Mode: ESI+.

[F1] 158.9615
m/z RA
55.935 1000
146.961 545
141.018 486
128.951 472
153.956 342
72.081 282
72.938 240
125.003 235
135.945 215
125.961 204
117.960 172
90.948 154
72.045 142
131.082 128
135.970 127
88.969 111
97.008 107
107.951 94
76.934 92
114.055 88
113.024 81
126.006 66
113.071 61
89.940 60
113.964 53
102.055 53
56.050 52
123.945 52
Probably not a sample metabolite as such: iron adduct ion, FeC3H5NO3+. (p = 0.97). Observed at 388 s.

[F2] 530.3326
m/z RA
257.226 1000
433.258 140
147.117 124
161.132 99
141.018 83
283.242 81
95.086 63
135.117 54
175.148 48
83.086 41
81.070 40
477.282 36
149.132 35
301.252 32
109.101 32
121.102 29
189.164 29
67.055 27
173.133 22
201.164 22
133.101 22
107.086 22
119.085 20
Ion C27H48NO9+, likely [M+NH4]+ of C27H44O9; structure open. Observed at 389 s.

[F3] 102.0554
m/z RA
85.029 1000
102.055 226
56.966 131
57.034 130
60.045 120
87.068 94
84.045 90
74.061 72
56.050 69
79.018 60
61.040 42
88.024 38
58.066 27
Ion C4H8NO2+, likely [M+H]+ of C4H7NO2; structure open. (p = 0.75). Observed at 384 s.
Peak assignments: 102.055 C4H8NO2+ precursor | 85.029 C4H5O2+ loss of NH3 | 84.045 C4H6NO+ loss of H2O | 74.061 C3H8NO+ loss of CO | 60.045 C2H6NO+ loss of C2H2O | 57.034 C3H5O+ loss of CH3NO | 56.050 C3H6N+ loss of CH2O2
Ranked candidates for C4H7NO2 [M+H]+: Acetoacetamide, CC(=O)CC(N)=O: 0.27 | not listed: 0.73

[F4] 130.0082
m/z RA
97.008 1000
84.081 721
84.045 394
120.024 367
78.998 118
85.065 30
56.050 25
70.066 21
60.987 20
Probably not a sample metabolite as such: aluminium adduct ion, AlC3H5NO3+. (p = 0.52). Observed at 389 s.

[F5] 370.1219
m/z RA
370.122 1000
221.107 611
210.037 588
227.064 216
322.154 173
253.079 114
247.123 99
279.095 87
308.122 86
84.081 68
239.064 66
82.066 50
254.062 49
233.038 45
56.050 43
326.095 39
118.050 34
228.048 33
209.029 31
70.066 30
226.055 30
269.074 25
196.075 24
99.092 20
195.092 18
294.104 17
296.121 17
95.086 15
Ion C19H20N3O3S+, likely [M+H]+ of C19H19N3O3S; structure open. (p = 0.92). Observed at 381 s.
Peak assignments: 370.122 C19H20N3O3S+ precursor | 308.122 C18H18N3S+ loss of CH2O3 | 279.095 C17H15N2S+ loss of C2H5NO3 | 247.123 C17H15N2+ | 228.048 C13H10NOS+ | 227.064 C13H11N2S+ | 210.037 C13H8NS+ | 118.050 C4H8NO3+ | 84.081 C5H10N+ | 82.066 C5H8N+ | 70.066 C4H8N+ | 56.050 C3H6N+
Ranked candidates for C19H19N3O3S [M+H]+: O=C(O)C[N+]1([O-])CCN(C2=Nc3ccccc3Sc3ccccc32)CC1 (in silico): 0.19 | not listed: 0.81

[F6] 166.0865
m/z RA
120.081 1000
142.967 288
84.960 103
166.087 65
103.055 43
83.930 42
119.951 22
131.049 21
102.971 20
The ion is C9H12NO2+. Class: Carboxylic acids and derivatives. A better scan would help confirm this. (p = 0.98). Observed at 388 s.
Peak assignments: 166.087 C9H12NO2+ precursor | 120.081 C8H10N+ loss of CH2O2 | 103.055 C8H7+ loss of CH5NO2

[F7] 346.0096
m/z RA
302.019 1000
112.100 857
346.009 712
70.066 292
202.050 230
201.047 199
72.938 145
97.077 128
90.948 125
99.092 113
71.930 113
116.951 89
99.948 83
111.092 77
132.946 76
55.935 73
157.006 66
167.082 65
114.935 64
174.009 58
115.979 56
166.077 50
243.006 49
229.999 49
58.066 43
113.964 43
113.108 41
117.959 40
Probably not a sample metabolite as such: iron adduct ion, FeC10H14N2O8+. (p = 0.67). Observed at 393 s.

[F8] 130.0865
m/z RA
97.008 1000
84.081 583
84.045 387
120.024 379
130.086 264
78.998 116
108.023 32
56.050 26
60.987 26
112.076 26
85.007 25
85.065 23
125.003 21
The ion is C6H12NO2+. Much of the strong signal is not assigned to this ion. Observed at 378 s.

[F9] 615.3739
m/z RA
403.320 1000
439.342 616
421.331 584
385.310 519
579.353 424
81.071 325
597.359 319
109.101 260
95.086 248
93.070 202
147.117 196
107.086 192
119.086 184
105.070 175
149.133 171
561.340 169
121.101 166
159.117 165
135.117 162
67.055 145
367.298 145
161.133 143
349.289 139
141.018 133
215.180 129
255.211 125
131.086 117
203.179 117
Ion C32H55O11+, likely [M+H]+ of C32H54O11; structure open. Class: Steroids and steroid derivatives. (p = 0.75). Observed at 379 s.
Peak assignments: 579.353 C32H51O9+ loss of 2 H2O | 439.342 C26H47O5+ | 255.211 C19H27+ | 215.180 C16H23+ | 161.133 C12H17+ | 159.117 C12H15+ | 149.133 C11H17+ | 147.117 C11H15+ | 141.018 C6H5O4+ | 135.117 C10H15+ | 131.086 C10H11+ | 121.101 C9H13+ | 119.086 C9H11+ | 109.101 C8H13+ | 107.086 C8H11+ | 105.070 C8H9+ | 95.086 C7H11+ | 93.070 C7H9+ | 81.071 C6H9+ | 67.055 C5H7+

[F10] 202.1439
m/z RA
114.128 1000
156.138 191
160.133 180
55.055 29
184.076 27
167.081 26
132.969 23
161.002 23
Likely N-Acetylaminooctanoic acid, CCCCCCC(NC(C)=O)C(=O)O (C10H19NO3, [M+H]+). Class: Carboxylic acids and derivatives. (p = 0.73). Observed at 378 s.
Peak assignments: 160.133 C8H18NO2+ loss of C2H2O | 156.138 C9H18NO+ loss of CH2O2 | 114.128 C7H16N+ loss of C3H4O3
Ranked candidates for C10H19NO3 [M+H]+: N-Acetylaminooctanoic acid, CCCCCCC(NC(C)=O)C(=O)O: 0.73 | not listed: 0.27

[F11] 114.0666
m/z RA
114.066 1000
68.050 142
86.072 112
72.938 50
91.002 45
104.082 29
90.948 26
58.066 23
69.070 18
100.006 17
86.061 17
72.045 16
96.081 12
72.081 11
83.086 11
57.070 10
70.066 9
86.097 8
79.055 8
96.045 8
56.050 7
The ion is C4H8N3O+. A better scan would help confirm this. Observed at 387 s.

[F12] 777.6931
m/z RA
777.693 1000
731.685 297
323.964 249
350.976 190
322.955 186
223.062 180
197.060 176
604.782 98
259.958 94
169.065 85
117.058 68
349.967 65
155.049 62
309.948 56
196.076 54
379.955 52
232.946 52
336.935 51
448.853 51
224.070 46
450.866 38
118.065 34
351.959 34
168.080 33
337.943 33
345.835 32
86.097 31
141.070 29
By mass alone: 118.065 C8H8N+, 86.097 C5H12N+. Observed at 384 s.

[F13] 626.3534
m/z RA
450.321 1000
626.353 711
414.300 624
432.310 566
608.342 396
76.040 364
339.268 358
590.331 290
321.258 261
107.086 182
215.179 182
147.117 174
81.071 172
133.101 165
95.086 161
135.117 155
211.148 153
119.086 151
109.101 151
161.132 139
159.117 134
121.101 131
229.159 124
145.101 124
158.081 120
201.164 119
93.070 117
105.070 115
[M+H]+ of C32H51NO11; a weak lead is Glycochenodeoxycholic acid 3-glucuronide, CC(CCC(=O)NCC(=O)O)C1CCC2C3C(O)CC4CC(OC5OC(C(=O)O)C(O)C(O)C5O)CCC4(C)C3CCC12C or something close to it. Class: Steroids and steroid derivatives. (p = 0.52). Observed at 390 s.
Peak assignments: 626.353 C32H52NO11+ precursor | 229.159 C16H21O+ | 215.179 C16H23+ | 211.148 C16H19+ | 201.164 C15H21+ | 161.132 C12H17+ | 159.117 C12H15+ | 158.081 C7H12NO3+ | 147.117 C11H15+ | 145.101 C11H13+ | 135.117 C10H15+ | 133.101 C10H13+ | 121.101 C9H13+ | 119.086 C9H11+ | 109.101 C8H13+ | 107.086 C8H11+ | 105.070 C8H9+ | 95.086 C7H11+ | 93.070 C7H9+ | 81.071 C6H9+ | 76.040 C2H6NO2+
Ranked candidates for C32H51NO11 [M+H]+: Glycochenodeoxycholic acid 3-glucuronide, CC(CCC(=O)NCC(=O)O)C1CCC2C3C(O)CC4CC(OC5OC(C(=O)O)C(O)C(O)C5O)CCC4(C)C3CCC12C: 0.30 | CC(CCC(=O)NCC(=O)O)C1CCC2C3CCC4CC(OC5OC(C(=O)O)C(O)C(O)C5O)CCC4(C)C3CC(O)C12C (in silico): 0.04 | not listed: 0.66

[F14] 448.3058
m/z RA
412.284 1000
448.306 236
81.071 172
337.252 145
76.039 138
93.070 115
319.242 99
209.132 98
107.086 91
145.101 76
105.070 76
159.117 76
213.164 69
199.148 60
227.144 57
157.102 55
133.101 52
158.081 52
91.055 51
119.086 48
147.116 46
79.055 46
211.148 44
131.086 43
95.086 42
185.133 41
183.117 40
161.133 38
The ion is C26H42NO5+. Observed at 391 s.

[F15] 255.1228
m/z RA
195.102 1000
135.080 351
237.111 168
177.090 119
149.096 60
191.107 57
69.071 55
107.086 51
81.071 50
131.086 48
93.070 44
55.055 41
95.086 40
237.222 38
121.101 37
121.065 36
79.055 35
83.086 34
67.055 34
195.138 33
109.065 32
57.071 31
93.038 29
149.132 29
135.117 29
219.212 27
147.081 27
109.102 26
[M+H]+ of C13H18O5; a weak lead is 3,4-dimethyl-5-carboxyethyl-2-furanbutanoic acid, Cc1c(CCCC(=O)O)oc(CCC(=O)O)c1C or something close to it. (p = 0.51). Observed at 387 s.
Peak assignments: 195.102 C11H15O3+ loss of C2H4O2 | 191.107 C12H15O2+ loss of CH2O2 + H2O | 149.096 C10H13O+ | 135.080 C9H11O+ | 131.086 C10H11+ | 107.086 C8H11+ | 95.086 C7H11+ | 93.070 C7H9+ | 81.071 C6H9+ | 69.071 C5H9+ | 55.055 C4H7+
Ranked candidates for C13H18O5 [M+H]+: 3,4-dimethyl-5-carboxyethyl-2-furanbutanoic acid, Cc1c(CCCC(=O)O)oc(CCC(=O)O)c1C: 0.33 | 4-methyl-5-carboxyethyl-2-furanpentanoic acid, Cc1cc(CCCCC(=O)O)oc1CCC(=O)O: 0.19 | not listed: 0.48

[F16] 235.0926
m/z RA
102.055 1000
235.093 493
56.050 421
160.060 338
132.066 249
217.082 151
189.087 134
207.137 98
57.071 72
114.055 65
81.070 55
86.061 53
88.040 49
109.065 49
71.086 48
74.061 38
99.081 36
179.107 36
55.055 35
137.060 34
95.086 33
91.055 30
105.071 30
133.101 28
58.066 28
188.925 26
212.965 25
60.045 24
Tentatively Ethylenediaminetriacetic acid, O=C(O)CNCCN(CC(=O)O)CC(=O)O (C8H14N2O6, [M+H]+). Class: Carboxylic acids and derivatives. (p = 0.69). Observed at 390 s.
Peak assignments: 235.093 C8H15N2O6+ precursor | 217.082 C8H13N2O5+ loss of H2O | 160.060 C6H10NO4+ loss of C2H5NO2 | 132.066 C5H10NO3+ | 114.055 C5H8NO2+ | 109.065 C7H9O+ | 102.055 C4H8NO2+ | 88.040 C3H6NO2+ | 86.061 C4H8NO+ | 81.070 C6H9+ | 71.086 C5H11+ | 57.071 C4H9+ | 56.050 C3H6N+
Ranked candidates for C8H14N2O6 [M+H]+: Ethylenediaminetriacetic acid, O=C(O)CNCCN(CC(=O)O)CC(=O)O: 0.69 | not listed: 0.31

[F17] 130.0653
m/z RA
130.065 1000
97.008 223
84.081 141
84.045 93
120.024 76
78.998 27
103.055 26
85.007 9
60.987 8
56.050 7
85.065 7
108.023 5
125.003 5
The ion is C9H8N+. Observed at 381 s.

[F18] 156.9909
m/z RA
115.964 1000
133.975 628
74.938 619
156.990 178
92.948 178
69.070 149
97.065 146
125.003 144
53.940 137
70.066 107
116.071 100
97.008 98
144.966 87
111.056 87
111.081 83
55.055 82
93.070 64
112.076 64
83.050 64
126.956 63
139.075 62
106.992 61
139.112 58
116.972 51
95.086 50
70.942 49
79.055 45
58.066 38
Likely inorganic or metal-containing ion. (p = 0.80). Observed at 387 s.

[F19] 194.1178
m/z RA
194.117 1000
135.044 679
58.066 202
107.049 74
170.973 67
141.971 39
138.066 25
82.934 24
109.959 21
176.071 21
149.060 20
Tentatively (4-carboxyphenyl)methyl-trimethylazanium, C[N+](C)(C)Cc1ccc(C(=O)O)cc1 (C11H16NO2, [M]+). (p = 0.56). Observed at 377 s.
Peak assignments: 194.117 C11H16NO2+ precursor | 135.044 C8H7O2+ loss of C3H9N | 107.049 C7H7O+ loss of C4H9NO | 58.066 C3H8N+
Ranked candidates for C11H16NO2 [M]+: (4-carboxyphenyl)methyl-trimethylazanium, C[N+](C)(C)Cc1ccc(C(=O)O)cc1: 0.56 | (3-carboxyphenyl)methyl-trimethylazanium, C[N+](C)(C)Cc1cccc(C(=O)O)c1: 0.06 | not listed: 0.38

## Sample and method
Source: Homo sapiens
Study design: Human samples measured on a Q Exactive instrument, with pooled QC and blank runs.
Method: Q Exactive
Title: data grenoble-08-06-2020-blabla
Tags: chu
Repository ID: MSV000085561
